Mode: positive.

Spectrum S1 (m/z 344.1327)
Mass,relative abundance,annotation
97.0284,0.120,C5H5O2+
127.0388,0.160,C6H7O3+
136.0757,0.354,C8H10NO+
148.0756,0.309,C9H10NO+ (loss of C6H12O7)
165.0546,0.494,C9H9O3+ (loss of C6H13NO5)
182.0811,0.545,C9H12NO3+ (loss of C6H10O5)
194.0810,0.235,C10H12NO3+ (loss of C5H10O5)
280.1176,0.836,C14H18NO5+ (loss of CH2O2 + H2O)
308.1123,1.000,C15H18NO6+ (loss of 2 H2O)
326.1229,0.673,C15H20NO7+ (loss of H2O)
Call: [M+H]+ of C15H21NO8; probably N-Fructosyl tyrosine, O=C(O)C(Cc1ccc(O)cc1)NCC1(O)OC(CO)C(O)C1O or a near isomer. (p = 0.82). Retention 0.7 min.
Possible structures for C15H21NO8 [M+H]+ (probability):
  N-(1-deoxy-fructopyranos-1-yl)-tyrosine betaine, O=C(O)C(Cc1ccc(O)cc1)NCC1(O)OCC(O)C(O)C1O: 0.18
  N-Fructosyl tyrosine, O=C(O)C(Cc1ccc(O)cc1)NCC1(O)OC(CO)C(O)C1O: 0.17
  O=C(O)C(Cc1ccc(O)cc1)NCC(=O)C(O)C(O)C(O)CO: 0.03
  none of these: 0.62

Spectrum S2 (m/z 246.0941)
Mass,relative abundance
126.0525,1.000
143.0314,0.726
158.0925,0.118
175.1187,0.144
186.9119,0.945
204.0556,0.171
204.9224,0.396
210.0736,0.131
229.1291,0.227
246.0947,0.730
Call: Ion formula probably C8H17NNaO6+. Retention 0.6 min.

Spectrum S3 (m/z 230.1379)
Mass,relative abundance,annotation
86.0964,0.157,C5H12N+ (loss of C6H8O4)
98.0963,0.254,C6H12N+ (loss of C5H8O4)
128.1069,0.086,C7H14NO+ (loss of C4H6O3)
154.9816,0.055,
170.1173,0.057,C9H16NO2+ (loss of C2H4O2)
194.0809,0.067,
199.0079,0.069,
209.0599,0.167,
212.1274,0.068,C11H18NO3+ (loss of H2O)
230.1384,1.000,C11H20NO4+ (precursor)
Call: Ion formula probably C11H20NO4+. (p = 0.53). Retention 1.6 min.

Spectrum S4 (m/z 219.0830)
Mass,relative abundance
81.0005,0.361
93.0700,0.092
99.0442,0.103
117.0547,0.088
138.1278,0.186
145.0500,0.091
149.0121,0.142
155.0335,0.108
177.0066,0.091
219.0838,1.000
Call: Low-mass fragments fit 93.0700 C7H9+. No formula scored well. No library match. Retention 0.9 min.

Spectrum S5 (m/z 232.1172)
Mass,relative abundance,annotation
72.0808,0.176,C4H10N+ (loss of C6H8O5)
162.9887,0.304,
168.1019,0.901,C9H14NO2+ (loss of CH2O2 + H2O)
186.0763,0.421,C8H12NO4+ (loss of C2H6O)
186.1123,1.000,C9H16NO3+ (loss of CH2O2)
190.9840,0.173,
201.0060,0.191,
205.0384,0.231,
214.1079,0.393,C10H16NO4+ (loss of H2O)
232.1175,0.305,C10H18NO5+ (precursor)
Call: C10H18NO5+; most likely C10H17NO5 as [M+H]+. No structure assigned. (p = 0.79). Retention 1.4 min.

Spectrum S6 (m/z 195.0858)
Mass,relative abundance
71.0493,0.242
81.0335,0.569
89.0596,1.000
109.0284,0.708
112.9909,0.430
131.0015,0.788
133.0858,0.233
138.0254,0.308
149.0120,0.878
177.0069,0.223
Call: [M+H]+ of C7H14O6; probably Quebrachitol, COC1C(O)C(O)C(O)C(O)C1O or a near isomer. Some main peaks are unassigned, so the spectrum may be mixed. Retention 0.8 min.

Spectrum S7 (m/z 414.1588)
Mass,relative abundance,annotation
73.0284,0.387,C3H5O2+
97.0283,0.178,C5H5O2+
144.0654,0.326,C6H10NO3+
186.0759,0.416,C8H12NO4+
244.1176,0.210,C11H18NO5+ (loss of C4H10O7)
245.1212,0.319,
246.0971,1.000,C10H16NO6+ (loss of C5H12O6)
262.1280,0.178,C11H20NO6+ (loss of C4H8O6)
263.1313,0.304,
264.1075,0.851,C10H18NO7+ (loss of C5H10O5)
Call: Ion formula probably C15H28NO12+. (p = 0.62). Retention 0.7 min.

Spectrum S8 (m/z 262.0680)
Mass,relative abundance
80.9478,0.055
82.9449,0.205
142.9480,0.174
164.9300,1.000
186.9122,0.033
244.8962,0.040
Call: Ion formula probably C8H17KNO6+. Another ion of the same compound would help confirm this. Some main peaks are unassigned, so the spectrum may be mixed. Retention 0.6 min.

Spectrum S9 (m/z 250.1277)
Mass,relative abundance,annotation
72.0807,0.168,C4H10N+ (loss of C6H10O6)
97.0284,0.131,C5H5O2+ (loss of C5H15NO4)
163.9761,0.117,
174.9754,0.373,
175.9769,0.205,
176.9742,0.413,
186.1124,1.000,C9H16NO3+ (loss of CH2O2 + H2O)
204.1233,0.272,C9H18NO4+ (loss of CH2O2)
214.1073,0.386,C10H16NO4+ (loss of 2 H2O)
232.1177,0.697,C10H18NO5+ (loss of H2O)
Call: C10H20NO6+; most likely C10H19NO6 as [M+H]+. No structure assigned. Class: Carboxylic acids and derivatives. (p = 0.80). Retention 0.8 min.

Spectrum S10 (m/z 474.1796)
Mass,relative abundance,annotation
73.0285,0.089,C3H5O2+
144.0654,0.086,C6H10NO3+
161.0921,0.083,
162.0761,0.164,C6H12NO4+
240.0863,0.070,C11H14NO5+
288.1071,0.346,
306.1178,1.000,C12H20NO8+ (loss of C5H12O6)
324.1286,0.176,C12H22NO9+ (loss of C5H10O5)
420.1510,0.060,C17H26NO11+ (loss of 3 H2O)
438.1606,0.180,C17H28NO12+ (loss of 2 H2O)
Call: Ion formula probably C17H32NO14+. (p = 0.54). Retention 0.7 min.

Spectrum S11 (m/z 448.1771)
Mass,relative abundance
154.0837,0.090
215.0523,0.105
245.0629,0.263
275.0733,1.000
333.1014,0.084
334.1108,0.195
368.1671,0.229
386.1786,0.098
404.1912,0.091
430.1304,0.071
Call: Formula candidates: C17H31NNaO11+ (score 0.32, explains 81%). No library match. Retention 2.1 min.

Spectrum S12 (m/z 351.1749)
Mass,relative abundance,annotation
66.8813,0.052,
97.0286,0.316,C5H5O2+
144.0655,0.916,C6H10NO3+
156.0656,0.225,C7H10NO3+ (loss of C7H17NO5)
170.0809,0.059,C8H12NO3+ (loss of C6H15NO5)
240.0865,0.425,C11H14NO5+ (loss of C3H13NO3)
252.0861,1.000,C12H14NO5+ (loss of C2H13NO3)
267.1329,0.078,C13H19N2O4+ (loss of CH8O4)
270.0972,0.767,C12H16NO6+ (loss of C2H11NO2)
288.1080,0.419,C12H18NO7+ (loss of C2H9NO)
Call: Ion formula probably C14H27N2O8+. (p = 0.55). Retention 2.1 min.

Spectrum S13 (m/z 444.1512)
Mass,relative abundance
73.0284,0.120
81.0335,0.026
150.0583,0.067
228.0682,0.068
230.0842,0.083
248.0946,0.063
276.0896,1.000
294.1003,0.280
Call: Low-mass fragments fit 73.0284 C3H5O2+. Formula candidates: C16H30NO11S+ (score 0.18, explains 79%). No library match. Retention 1.8 min.

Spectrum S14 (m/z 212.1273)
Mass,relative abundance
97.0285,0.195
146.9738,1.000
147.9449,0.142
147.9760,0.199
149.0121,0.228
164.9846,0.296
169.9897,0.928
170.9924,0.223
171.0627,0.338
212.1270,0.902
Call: The ion is C11H18NO3+. Another ion of the same compound would help confirm this. Some main peaks are unassigned, so the spectrum may be mixed. Retention 1.8 min.

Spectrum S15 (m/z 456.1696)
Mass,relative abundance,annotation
73.0285,0.242,C3H5O2+
97.0285,0.165,C5H5O2+
144.0654,0.312,C6H10NO3+
162.0762,0.223,C6H12NO4+
222.0754,0.184,C11H12NO4+
240.0864,0.783,C11H14NO5+
260.1114,0.103,
270.0966,0.212,
288.1070,0.946,C12H18NO7+ (loss of C5H12O6)
306.1174,1.000,C12H20NO8+ (loss of C5H10O5)
Call: Ion formula probably C17H30NO13+. (p = 0.74). Retention 1.3 min.

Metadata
Species: Varecia variegata
MS platform: Q Exactive
Extract: 50% methanol
Method: LC-MS/MS, Q Exactive, DDA
Material: feces
Project: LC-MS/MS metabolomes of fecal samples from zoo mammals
Tags: Feces
Repository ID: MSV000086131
